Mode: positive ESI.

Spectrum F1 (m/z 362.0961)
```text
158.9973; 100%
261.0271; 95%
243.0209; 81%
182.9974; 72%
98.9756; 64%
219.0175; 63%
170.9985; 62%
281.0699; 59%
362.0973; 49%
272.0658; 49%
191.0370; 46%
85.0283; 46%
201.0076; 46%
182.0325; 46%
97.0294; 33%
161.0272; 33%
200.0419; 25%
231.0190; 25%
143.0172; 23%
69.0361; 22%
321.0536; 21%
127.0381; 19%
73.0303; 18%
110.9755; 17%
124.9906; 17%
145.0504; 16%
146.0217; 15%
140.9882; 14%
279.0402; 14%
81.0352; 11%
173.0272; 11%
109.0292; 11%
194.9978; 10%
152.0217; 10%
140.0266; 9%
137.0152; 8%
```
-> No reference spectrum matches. No formula scored well. Precursor loses C6H10O5 to 200.0419, C6H12O6 to 182.0325. Retention 0.6 min.

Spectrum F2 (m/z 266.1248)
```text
234.0985; 100% C10H12N5O2+ (CH4O lost)
266.1266; 39% C11H16N5O3+ precursor
175.0603; 30% C8H7N4O+ (C3H9NO2 lost)
203.0570; 23% C9H7N4O2+ (C2H9NO lost)
206.1070; 17%
217.1001; 10%
136.0511; 8% C6H6N3O+ (C5H10N2O2 lost)
164.0395; 6%
119.0231; 5%
82.0293; 5% C4H4NO+ (C7H12N4O2 lost)
218.1018; 4%
205.0996; 4%
196.0647; 4%
107.0256; 3%
150.0644; 3%
148.0495; 3%
147.0658; 3%
106.0427; 3%
192.0870; 3%
191.0817; 3%
71.0652; 3%
202.0724; 2%
145.0485; 2%
174.0524; 2%
```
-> Likely formula C11H15N5O3 ([M+H]+, ion C11H16N5O3+). Confidence 0.83. Retention 2.2 min.

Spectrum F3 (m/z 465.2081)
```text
465.2091; 100% C19H33N2O11+ precursor
303.1547; 75% C13H23N2O6+ (C6H10O5 lost)
98.0612; 21% C5H8NO+
235.1067; 12% C12H15N2O3+
250.1091; 10% C13H16NO4+
302.2040; 9%
99.0439; 9% C5H7O2+
176.0698; 8% C10H10NO2+
285.1391; 8%
170.9925; 8%
98.9754; 7%
152.0685; 7%
116.0707; 7% C5H10NO2+
188.0912; 6% C8H14NO4+
97.0294; 5% C5H5O2+
238.1055; 5%
203.1393; 5% C9H19N2O3+
218.0737; 5%
235.0894; 3%
124.9897; 3%
205.0921; 3%
140.9881; 2%
252.1222; 2%
96.0420; 2%
201.0095; 2%
182.9931; 2%
138.0511; 2%
```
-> [M+H]+ of C19H32N2O11; a weak lead is COC1=C(NC(CCC(N)=O)COC2OC(CO)C(O)C(O)C2O)CC(O)(CO)CC1=O or something close to it. Confidence 0.50. Retention 0.7 min.
Ranked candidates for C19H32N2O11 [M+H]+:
- 0.38 COC1=C(NC(CCC(N)=O)COC2OC(CO)C(O)C(O)C2O)CC(O)(CO)CC1=O
- 0.18 COC1=C(NC(CCC(N)=O)COC2C(CO)OC(O)C(O)C2O)CC(O)(CO)CC1=O
- 0.03 COC1=C(NC(CO)CCC(N)=O)CC(CO)(OC2C(CO)OC(O)C(O)C2O)CC1=O
- 0.41 not listed

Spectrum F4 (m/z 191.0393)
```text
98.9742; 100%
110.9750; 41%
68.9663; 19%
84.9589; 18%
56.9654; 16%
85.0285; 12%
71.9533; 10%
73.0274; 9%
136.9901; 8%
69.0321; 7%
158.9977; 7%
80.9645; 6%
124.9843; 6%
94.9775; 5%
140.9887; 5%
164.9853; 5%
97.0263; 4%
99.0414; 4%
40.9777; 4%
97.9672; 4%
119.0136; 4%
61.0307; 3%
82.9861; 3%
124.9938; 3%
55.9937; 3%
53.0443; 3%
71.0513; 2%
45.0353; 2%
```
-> Probably not a sample metabolite as such: calcium adduct ion, CaC6H14NOCl+. Confidence 0.64. Retention 0.6 min.

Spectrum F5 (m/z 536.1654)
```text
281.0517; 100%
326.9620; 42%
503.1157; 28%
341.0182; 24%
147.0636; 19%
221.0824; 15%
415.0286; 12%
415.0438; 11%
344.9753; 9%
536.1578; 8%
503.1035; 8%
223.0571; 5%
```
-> Likely siloxane background ion. Confidence 0.95. Retention 0.9 min.

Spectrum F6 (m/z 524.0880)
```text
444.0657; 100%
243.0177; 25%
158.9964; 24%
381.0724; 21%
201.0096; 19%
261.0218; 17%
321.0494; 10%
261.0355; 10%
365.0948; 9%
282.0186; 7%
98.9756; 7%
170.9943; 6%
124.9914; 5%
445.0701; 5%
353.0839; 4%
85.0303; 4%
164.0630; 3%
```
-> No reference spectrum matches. Ranked ion formulas (unconfirmed): C22H22NO12S+, score 0.20. Retention 0.7 min.

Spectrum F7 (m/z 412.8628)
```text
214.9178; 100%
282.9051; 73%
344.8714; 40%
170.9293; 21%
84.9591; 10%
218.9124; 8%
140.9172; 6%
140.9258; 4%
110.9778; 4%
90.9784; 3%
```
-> Likely inorganic or metal-containing ion. Confidence 0.80. Retention 0.6 min.

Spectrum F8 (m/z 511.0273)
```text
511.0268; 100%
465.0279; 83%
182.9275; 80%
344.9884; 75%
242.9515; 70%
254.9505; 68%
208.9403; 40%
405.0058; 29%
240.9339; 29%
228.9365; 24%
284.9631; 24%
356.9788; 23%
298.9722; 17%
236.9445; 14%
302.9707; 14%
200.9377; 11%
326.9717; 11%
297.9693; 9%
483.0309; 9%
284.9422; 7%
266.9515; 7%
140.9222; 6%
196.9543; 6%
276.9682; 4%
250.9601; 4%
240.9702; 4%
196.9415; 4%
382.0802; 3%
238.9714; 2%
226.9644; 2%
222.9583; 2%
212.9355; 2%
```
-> Likely inorganic or metal-containing ion. Confidence 0.80. Retention 0.6 min.

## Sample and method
Source given for the study: unidentified soil organisms
MS platform: TripleTOF 5600
Material: soil
Method: positive mode, TripleTOF 5600
Dataset: Nitrogen deposition soil samples
